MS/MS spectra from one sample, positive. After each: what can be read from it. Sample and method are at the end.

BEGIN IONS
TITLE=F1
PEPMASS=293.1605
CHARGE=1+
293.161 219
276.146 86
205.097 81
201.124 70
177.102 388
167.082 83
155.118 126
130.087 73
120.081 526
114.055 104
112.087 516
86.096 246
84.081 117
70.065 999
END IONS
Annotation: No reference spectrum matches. Formula candidates: C14H21N4O3+ (score 0.35, explains 96%). By mass alone: 167.082 C8H11N2O2+, 155.118 C8H15N2O+, 120.081 C8H10N+, 114.055 C5H8NO2+, 112.087 C5H10N3+, 86.096 C5H12N+, 84.081 C5H10N+, 70.065 C4H8N+. Often a marker: 120.081 (phenylalanine immonium), 86.096 (leucine or isoleucine immonium), 70.065 (proline immonium); isomers are possible. Retention 61 s.

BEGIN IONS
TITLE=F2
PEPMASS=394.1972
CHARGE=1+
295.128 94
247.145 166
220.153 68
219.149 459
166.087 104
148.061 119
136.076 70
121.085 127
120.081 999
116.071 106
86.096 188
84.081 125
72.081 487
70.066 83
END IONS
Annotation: Assigned ions: 120.081 C8H10N+, 72.081 C4H10N+. [M+H]+ of C19H27N3O6; a weak lead is Val-Phe-Glu, CC(C)C(N)C(=O)NC(Cc1ccccc1)C(=O)NC(CCC(=O)O)C(=O)O or something close to it. (p = 0.53). Retention 89 s.
Candidates for C19H27N3O6 [M+H]+, with the chance of each: Val-Phe-Glu, CC(C)C(N)C(=O)NC(Cc1ccccc1)C(=O)NC(CCC(=O)O)C(=O)O (53%); something else (47%)

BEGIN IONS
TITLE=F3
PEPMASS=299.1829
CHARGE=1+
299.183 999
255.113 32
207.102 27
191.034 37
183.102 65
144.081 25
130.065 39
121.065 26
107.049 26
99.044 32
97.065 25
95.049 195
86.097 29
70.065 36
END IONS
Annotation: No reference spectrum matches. No formula scored well. By mass alone: 144.081 C10H10N+, 130.065 C9H8N+, 99.044 C5H7O2+, 97.065 C6H9O+, 95.049 C6H7O+, 86.097 C5H12N+, 70.065 C4H8N+. Often a marker: 130.065 (indole methylene), 70.065 (proline immonium); isomers are possible. Retention 180 s.

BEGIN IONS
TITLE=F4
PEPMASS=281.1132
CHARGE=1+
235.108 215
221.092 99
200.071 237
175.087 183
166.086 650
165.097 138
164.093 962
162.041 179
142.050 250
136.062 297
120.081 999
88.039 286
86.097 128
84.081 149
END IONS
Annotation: Fragment formulas: 166.086 C9H12NO2+, 120.081 C8H10N+. Likely Asp-Phe, NC(CC(=O)O)C(=O)NC(Cc1ccccc1)C(=O)O or a close isomer (C13H16N2O5, [M+H]+). Class: Carboxylic acids and derivatives. (p = 0.74). Retention 64 s.
Candidates for C13H16N2O5 [M+H]+, with the chance of each: Asp-Phe, NC(CC(=O)O)C(=O)NC(Cc1ccccc1)C(=O)O (74%); something else (26%)

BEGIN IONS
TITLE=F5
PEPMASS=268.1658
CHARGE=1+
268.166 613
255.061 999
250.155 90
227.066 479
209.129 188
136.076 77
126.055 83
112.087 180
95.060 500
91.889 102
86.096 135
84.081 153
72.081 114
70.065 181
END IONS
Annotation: Main product ions: 209.129 C11H17N2O2+, 112.087 C5H10N3+, 95.060 C5H7N2+, 86.096 C5H12N+, 84.081 C5H10N+, 70.065 C4H8N+. Ion formula probably C13H22N3O3+. Retention 74 s.

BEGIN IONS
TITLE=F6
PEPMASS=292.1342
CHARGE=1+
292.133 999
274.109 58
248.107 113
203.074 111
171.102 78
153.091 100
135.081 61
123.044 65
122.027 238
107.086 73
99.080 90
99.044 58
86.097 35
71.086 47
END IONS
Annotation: Likely formula C14H23NO2S ([M+Na]+, ion C14H23NNaO2S+). This ion alone may not settle the call. (p = 0.86). Retention 165 s.

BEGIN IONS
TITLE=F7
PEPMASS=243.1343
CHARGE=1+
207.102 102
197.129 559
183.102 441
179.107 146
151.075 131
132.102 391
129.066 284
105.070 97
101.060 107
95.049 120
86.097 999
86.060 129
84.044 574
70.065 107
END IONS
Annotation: Fragments: 197.129 C10H17N2O2+, 183.102 C10H15O3+, 132.102 C6H14NO2+, 129.066 C5H9N2O2+, 86.097 C5H12N+, 84.044 C4H6NO+. Likely formula C11H18N2O4 ([M+H]+, ion C11H19N2O4+). (p = 0.82). Retention 132 s.

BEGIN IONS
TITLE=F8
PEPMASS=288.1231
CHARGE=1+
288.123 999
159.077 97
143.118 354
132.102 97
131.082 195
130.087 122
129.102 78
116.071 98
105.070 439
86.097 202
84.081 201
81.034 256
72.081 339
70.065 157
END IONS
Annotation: Ion formula probably C16H18NO4+. A better scan would help confirm this. (p = 0.71). Retention 50 s.

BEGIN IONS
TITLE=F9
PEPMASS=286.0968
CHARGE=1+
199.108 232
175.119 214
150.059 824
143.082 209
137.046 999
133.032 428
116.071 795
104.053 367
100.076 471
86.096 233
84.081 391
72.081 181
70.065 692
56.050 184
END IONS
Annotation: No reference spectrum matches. Formula candidates: C10H16N5O3S+ (score 0.63, explains 94%). If right, neutral C10H15N5O3S, [M+H]+. By mass alone: 143.082 C6H11N2O2+, 137.046 C5H5N4O+, 116.071 C5H10NO2+, 100.076 C5H10NO+, 86.096 C5H12N+, 84.081 C5H10N+, 70.065 C4H8N+, 56.050 C3H6N+. Often a marker: 86.096 (leucine or isoleucine immonium), 84.081 (lysine or pipecolate immonium), 70.065 (proline immonium); isomers are possible. Retention 20 s.

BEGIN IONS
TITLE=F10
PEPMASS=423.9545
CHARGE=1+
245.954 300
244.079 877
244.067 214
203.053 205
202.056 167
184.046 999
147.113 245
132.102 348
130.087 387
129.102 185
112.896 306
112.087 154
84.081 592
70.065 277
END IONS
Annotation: Likely inorganic or metal-containing ion. A better scan would help confirm this. (p = 0.78). Retention 15 s.

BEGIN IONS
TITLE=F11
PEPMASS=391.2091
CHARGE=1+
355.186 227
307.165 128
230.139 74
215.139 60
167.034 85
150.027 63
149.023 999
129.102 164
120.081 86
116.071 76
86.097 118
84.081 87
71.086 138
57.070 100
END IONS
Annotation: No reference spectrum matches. Formula candidates: C18H27N6O4+ (score 0.15, explains 82%). By mass alone: 129.102 C6H13N2O+, 120.081 C8H10N+, 116.071 C5H10NO2+, 86.097 C5H12N+, 84.081 C5H10N+, 71.086 C5H11+, 57.070 C4H9+. Retention 119 s.

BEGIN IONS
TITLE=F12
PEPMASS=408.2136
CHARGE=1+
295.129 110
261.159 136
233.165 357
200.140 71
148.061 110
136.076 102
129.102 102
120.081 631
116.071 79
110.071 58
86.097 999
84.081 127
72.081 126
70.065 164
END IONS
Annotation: Peaks explained: 120.081 C8H10N+, 86.097 C5H12N+. [M+H]+ of C20H29N3O6; a weak lead is Leu-Phe-Glu, CC(C)CC(N)C(=O)NC(Cc1ccccc1)C(=O)NC(CCC(=O)O)C(=O)O or something close to it. Class: Polypeptides. (p = 0.52). Retention 135 s.
Candidates for C20H29N3O6 [M+H]+, with the chance of each: Ile-Phe-Glu, CCC(C)C(N)C(=O)NC(Cc1ccccc1)C(=O)NC(CCC(=O)O)C(=O)O (17%); Leu-Phe-Glu, CC(C)CC(N)C(=O)NC(Cc1ccccc1)C(=O)NC(CCC(=O)O)C(=O)O (12%); something else (71%)

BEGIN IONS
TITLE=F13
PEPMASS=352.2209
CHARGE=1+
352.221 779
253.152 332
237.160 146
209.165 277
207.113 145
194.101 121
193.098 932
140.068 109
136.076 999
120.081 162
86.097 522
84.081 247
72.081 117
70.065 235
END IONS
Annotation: Main product ions: 193.098 C10H13N2O2+, 136.076 C8H10NO+, 86.097 C5H12N+. Likely formula C16H31N3O4 ([M+Na]+, ion C16H31N3NaO4+). (p = 0.81). Retention 142 s.

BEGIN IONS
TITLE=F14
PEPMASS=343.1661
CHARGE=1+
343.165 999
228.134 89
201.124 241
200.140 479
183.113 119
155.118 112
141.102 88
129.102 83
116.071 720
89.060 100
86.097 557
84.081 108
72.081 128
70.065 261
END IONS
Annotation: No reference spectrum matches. No formula scored well. By mass alone: 155.118 C8H15N2O+, 141.102 C7H13N2O+, 116.071 C5H10NO2+, 89.060 C4H9O2+, 86.097 C5H12N+, 84.081 C5H10N+, 72.081 C4H10N+, 70.065 C4H8N+. Often a marker: 86.097 (leucine or isoleucine immonium), 70.065 (proline immonium); isomers are possible. Retention 112 s.

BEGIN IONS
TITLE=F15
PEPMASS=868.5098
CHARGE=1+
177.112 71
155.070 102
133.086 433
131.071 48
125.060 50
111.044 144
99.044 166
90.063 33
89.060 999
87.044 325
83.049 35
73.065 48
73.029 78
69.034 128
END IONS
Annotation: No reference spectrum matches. No formula scored well. By mass alone: 155.070 C8H11O3+, 133.086 C6H13O3+, 111.044 C6H7O2+, 99.044 C5H7O2+, 89.060 C4H9O2+, 87.044 C4H7O2+, 73.029 C3H5O2+, 69.034 C4H5O+. Often a marker: 133.086 (polyethylene glycol unit), 89.060 (polyethylene glycol unit); isomers are possible. Retention 181 s.
